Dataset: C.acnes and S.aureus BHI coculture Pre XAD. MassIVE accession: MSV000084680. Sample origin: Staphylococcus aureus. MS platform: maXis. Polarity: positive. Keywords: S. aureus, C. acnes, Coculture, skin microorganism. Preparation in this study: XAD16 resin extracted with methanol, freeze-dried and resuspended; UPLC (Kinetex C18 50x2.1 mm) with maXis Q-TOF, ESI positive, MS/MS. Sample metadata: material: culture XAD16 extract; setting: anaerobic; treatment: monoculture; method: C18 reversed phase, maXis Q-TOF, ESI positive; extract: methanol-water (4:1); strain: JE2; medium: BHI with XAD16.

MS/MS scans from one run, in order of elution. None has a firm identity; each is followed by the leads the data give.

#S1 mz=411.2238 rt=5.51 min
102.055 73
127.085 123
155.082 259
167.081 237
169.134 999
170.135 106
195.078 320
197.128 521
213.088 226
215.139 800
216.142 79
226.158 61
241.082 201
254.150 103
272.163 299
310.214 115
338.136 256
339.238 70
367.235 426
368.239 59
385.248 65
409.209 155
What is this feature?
Tentative formulas, best first: C19H31N4O6+ (score 0.12, explains 87%). Mass differences fit CO2 to 367.235. By mass alone: 169.134 C9H17N2O+, 102.055 C4H8NO2+.

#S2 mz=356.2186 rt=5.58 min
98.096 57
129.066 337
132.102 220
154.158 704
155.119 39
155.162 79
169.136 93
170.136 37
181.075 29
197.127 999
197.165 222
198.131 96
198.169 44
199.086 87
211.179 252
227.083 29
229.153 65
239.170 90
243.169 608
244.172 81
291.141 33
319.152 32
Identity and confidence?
By mass alone: 154.158 C10H20N+, 132.102 C6H14NO2+, 129.066 C5H9N2O2+, 98.096 C6H12N+.

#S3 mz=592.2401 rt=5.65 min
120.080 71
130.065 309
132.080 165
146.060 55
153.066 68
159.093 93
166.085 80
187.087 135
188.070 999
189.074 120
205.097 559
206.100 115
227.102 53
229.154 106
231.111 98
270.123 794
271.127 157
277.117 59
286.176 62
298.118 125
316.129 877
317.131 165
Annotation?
Best ion formula, uncertain: C30H34N5O8+. (p = 0.57).
Candidates, with the chance of each: O=C(O)CCC(NC(=O)C(Cc1c[nH]c2ccccc12)NC(=O)C1CCC(=O)N1)C(=O)NC(Cc1ccccc1)C(=O)O as [M+H]+ (in silico) (6%) | NC(CCC(=O)O)C(=O)NC(Cc1c[nH]c2ccccc12)C(=O)NC(CCC(=O)O)C(=O)NC(Cc1ccccc1)C(=O)O as [M+H-H2O]+ (in silico) (4%) | something else (90%)
Peak formulas, by exact mass: 316.129 C16H18N3O4+ | 298.118 C16H16N3O3+ | 286.176 C13H24N3O4+ | 270.123 C15H16N3O2+ | 229.154 C11H21N2O3+ | 227.102 C10H15N2O4+ | 205.097 C11H13N2O2+ | 188.070 C11H10NO2+ | 187.087 C11H11N2O+ | 153.066 C7H9N2O2+ | 146.060 C9H8NO+ | 132.080 C9H10N+ | 130.065 C9H8N+ | 120.080 C8H10N+

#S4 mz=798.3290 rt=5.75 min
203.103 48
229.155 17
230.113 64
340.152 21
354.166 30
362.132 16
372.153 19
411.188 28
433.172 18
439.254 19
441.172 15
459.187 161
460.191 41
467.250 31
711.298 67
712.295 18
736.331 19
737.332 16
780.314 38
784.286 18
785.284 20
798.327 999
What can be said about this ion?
Best ion formula, uncertain: C35H49N7NaO13+. (p = 0.51).
Peak formulas, by exact mass: 798.327 C35H49N7NaO13+ (precursor) | 780.314 C35H47N7NaO12+ | 736.331 C34H47N7NaO10+ | 229.155 C11H21N2O3+

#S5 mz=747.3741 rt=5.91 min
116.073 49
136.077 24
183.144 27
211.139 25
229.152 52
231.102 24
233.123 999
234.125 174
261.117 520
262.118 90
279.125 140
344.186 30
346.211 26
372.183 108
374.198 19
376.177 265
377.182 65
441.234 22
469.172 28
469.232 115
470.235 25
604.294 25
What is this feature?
Composition C39H51N6O9+; not identified further. This scan alone may not settle the call.

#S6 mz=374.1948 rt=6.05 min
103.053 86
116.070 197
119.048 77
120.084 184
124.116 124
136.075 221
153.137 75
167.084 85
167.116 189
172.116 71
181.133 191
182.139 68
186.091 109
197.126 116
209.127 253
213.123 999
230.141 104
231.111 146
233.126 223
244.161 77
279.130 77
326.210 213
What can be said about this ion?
By mass alone: 116.070 C5H10NO2+, 103.053 C8H7+.

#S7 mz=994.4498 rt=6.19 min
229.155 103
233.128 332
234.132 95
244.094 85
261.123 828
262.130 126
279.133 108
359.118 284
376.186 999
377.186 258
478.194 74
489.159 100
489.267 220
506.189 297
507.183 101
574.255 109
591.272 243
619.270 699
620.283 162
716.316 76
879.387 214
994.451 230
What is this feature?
Best ion formula, uncertain: C47H64N9O15+. (p = 0.61).
Peak formulas, by exact mass: 994.451 C47H64N9O15+ (precursor) | 279.133 C14H19N2O4+ | 262.130 C12H16N5O2+ | 261.123 C14H17N2O3+ | 233.128 C13H17N2O2+ | 229.155 C11H21N2O3+

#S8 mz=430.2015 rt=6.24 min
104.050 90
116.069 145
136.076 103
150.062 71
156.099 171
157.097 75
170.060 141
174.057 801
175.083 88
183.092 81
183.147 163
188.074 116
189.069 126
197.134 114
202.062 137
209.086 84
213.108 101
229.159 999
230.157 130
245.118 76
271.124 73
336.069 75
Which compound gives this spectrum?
Best ion formula, uncertain: C19H32N3O6S+. Likely class: Carboxylic acids and derivatives. This scan alone may not settle the call. (p = 0.72).
Peak formulas, by exact mass: 245.118 C15H17O3+ | 230.157 C12H24NOS+ | 229.159 C16H21O+ | 213.108 C6H17N2O6+ | 189.069 C7H13N2O2S+ | 188.074 C8H14NO2S+ | 183.092 C12H11N2+ | 157.097 C7H13N2O2+ | 136.076 C8H10NO+ | 104.050 C7H6N+

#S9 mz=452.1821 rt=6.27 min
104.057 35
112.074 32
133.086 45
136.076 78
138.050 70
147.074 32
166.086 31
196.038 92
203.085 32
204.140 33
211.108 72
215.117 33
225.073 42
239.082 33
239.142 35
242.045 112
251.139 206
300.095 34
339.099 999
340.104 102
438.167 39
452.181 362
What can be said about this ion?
Likely formula C19H31N3O6S ([M+Na]+, ion C19H31N3NaO6S+). This scan alone may not settle the call. (p = 0.88).
Peak formulas, by exact mass: 452.181 C19H31N3NaO6S+ (precursor) | 339.099 C13H20N2NaO5S+ | 251.139 C13H19N2O3+ | 196.038 C4H10N3O4S+ | 136.076 C8H10NO+ | 133.086 C6H13O3+

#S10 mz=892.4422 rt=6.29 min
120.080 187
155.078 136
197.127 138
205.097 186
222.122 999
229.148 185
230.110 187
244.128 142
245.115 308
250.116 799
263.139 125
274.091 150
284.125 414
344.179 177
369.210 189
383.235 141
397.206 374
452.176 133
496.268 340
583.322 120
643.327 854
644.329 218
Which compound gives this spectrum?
By mass alone: 120.080 C8H10N+.

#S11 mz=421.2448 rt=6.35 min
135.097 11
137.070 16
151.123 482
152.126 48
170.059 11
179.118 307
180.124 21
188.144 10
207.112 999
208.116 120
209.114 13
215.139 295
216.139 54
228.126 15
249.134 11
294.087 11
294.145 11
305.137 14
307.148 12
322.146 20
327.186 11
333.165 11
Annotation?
Likely formula C21H32N4O5 ([M+H]+, ion C21H33N4O5+). (p = 0.83).
Peak formulas, by exact mass: 216.139 C14H18NO+ | 215.139 C10H19N2O3+ | 207.112 C11H15N2O2+ | 179.118 C10H15N2O+ | 151.123 C9H15N2+

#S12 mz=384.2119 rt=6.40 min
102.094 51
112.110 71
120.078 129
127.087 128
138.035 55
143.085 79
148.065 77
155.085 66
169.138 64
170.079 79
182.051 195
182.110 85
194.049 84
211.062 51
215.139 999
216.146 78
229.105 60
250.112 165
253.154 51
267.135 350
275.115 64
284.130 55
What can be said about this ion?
Best ion formula, uncertain: C18H30N3O6+. (p = 0.60).
Peak formulas, by exact mass: 267.135 C13H19N2O4+ | 253.154 C13H21N2O3+ | 215.139 C10H19N2O3+ | 155.085 C12H11+ | 143.085 C11H11+ | 127.087 C6H11N2O+

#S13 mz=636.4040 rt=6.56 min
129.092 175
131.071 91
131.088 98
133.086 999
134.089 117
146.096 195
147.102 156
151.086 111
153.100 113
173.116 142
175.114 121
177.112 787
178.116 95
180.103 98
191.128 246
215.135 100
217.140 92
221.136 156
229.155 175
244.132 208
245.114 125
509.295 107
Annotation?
By mass alone: 147.102 C7H15O3+, 146.096 C10H12N+, 133.086 C6H13O3+, 129.092 C7H13O2+.

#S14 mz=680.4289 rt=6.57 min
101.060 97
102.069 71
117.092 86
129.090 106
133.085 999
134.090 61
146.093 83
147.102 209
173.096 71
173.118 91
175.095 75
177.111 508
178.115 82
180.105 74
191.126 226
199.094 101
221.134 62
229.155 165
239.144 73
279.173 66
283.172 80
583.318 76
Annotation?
By mass alone: 173.118 C9H17O3+, 147.102 C7H15O3+, 101.060 C5H9O2+.

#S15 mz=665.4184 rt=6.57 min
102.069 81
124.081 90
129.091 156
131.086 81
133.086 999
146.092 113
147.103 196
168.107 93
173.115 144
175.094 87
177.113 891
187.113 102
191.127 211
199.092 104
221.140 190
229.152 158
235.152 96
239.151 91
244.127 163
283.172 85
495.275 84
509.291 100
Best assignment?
By mass alone: 146.092 C5H12N3O2+, 133.086 C6H13O3+, 131.086 C10H11+.

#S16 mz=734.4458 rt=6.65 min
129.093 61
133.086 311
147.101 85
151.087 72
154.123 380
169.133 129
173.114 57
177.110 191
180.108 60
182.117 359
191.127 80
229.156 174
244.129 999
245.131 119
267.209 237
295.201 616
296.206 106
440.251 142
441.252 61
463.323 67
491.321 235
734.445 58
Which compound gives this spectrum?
Likely formula C36H59N7O9 ([M+H]+, ion C36H60N7O9+). (p = 0.75).
Peak formulas, by exact mass: 734.445 C36H60N7O9+ (precursor) | 440.251 C20H34N5O6+ | 295.201 C16H27N2O3+ | 244.129 C10H18N3O4+ | 229.156 C11H21N2O3+ | 191.127 C9H19O4+ | 182.117 C10H16NO2+ | 169.133 C9H17N2O+ | 154.123 C9H16NO+ | 151.087 C8H11N2O+ | 147.101 C7H15O3+

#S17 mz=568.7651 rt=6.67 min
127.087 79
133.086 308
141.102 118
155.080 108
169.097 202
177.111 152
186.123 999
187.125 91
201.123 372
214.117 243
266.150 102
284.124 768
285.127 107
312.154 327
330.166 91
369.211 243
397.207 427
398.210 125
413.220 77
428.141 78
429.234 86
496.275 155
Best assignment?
By mass alone: 169.097 C8H13N2O2+, 133.086 C6H13O3+, 127.087 C6H11N2O+.

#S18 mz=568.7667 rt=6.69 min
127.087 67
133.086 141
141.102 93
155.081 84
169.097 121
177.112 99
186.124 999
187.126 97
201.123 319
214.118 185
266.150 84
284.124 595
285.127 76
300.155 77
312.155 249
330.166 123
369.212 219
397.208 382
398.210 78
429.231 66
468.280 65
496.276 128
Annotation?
By mass alone: 155.081 C7H11N2O2+, 141.102 C7H13N2O+, 127.087 C6H11N2O+.

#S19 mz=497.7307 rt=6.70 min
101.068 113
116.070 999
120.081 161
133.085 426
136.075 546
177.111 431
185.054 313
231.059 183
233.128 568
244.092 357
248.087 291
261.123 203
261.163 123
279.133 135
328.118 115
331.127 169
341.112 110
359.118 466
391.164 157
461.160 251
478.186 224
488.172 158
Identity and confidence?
By mass alone: 120.081 C8H10N+, 116.070 C5H10NO2+.

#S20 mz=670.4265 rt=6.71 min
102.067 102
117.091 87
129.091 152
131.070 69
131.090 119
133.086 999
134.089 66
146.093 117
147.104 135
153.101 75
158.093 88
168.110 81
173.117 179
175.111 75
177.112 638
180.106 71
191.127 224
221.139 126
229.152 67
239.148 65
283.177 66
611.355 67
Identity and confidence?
By mass alone: 133.086 C6H13O3+, 129.091 C7H13O2+, 117.091 C6H13O2+.

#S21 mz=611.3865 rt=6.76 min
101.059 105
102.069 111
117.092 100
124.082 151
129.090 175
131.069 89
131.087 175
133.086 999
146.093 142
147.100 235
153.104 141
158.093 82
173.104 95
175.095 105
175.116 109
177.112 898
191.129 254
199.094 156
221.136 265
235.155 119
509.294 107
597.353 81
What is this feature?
By mass alone: 133.086 C6H13O3+, 117.092 C6H13O2+.

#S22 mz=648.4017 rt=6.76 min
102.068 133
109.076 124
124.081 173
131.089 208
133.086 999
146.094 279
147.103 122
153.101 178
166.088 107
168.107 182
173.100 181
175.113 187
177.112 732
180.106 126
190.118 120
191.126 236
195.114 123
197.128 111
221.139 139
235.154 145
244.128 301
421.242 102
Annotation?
By mass alone: 133.086 C6H13O3+, 109.076 C6H9N2+.
